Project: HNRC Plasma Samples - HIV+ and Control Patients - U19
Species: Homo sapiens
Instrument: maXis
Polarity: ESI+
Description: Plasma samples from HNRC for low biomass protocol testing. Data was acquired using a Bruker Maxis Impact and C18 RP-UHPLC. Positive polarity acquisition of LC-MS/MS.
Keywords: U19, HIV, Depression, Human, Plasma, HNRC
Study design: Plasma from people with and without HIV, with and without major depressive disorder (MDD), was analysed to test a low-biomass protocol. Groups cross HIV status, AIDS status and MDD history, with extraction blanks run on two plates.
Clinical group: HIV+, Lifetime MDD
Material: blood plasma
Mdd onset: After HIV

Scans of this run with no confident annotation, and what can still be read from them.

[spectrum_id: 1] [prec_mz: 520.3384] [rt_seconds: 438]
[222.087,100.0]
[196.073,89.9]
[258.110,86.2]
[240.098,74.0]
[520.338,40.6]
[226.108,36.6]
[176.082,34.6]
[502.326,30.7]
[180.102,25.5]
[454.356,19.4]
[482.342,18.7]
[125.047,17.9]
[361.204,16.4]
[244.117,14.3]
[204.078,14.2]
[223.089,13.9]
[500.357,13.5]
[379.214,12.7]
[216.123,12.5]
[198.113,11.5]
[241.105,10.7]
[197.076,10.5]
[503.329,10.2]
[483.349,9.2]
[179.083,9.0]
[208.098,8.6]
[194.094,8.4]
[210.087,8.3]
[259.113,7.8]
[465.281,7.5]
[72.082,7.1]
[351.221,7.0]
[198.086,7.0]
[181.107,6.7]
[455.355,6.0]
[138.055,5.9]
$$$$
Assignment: Mass differences fit H2O to 502.326. Low-mass fragments fit 72.082 C4H10N+.

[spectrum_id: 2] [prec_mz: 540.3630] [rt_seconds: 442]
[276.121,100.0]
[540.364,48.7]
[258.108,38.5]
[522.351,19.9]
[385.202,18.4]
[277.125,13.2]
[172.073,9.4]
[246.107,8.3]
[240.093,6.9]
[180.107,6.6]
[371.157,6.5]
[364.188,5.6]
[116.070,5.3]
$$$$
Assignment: Mass differences fit H2O to 522.351. Low-mass fragments fit 116.070 C5H10NO2+.

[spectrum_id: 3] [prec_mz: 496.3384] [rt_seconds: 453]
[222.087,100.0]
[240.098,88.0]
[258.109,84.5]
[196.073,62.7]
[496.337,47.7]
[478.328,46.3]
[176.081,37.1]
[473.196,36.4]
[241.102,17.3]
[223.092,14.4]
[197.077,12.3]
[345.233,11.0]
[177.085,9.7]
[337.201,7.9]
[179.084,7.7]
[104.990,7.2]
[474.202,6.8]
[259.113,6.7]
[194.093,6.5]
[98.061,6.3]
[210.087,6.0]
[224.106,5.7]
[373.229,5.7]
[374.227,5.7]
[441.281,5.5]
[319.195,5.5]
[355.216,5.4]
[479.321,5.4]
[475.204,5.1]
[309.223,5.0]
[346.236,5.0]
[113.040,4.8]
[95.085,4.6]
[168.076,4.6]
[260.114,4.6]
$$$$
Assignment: Mass differences fit H2O to 478.328. Low-mass fragments fit 98.061 C5H8NO+.
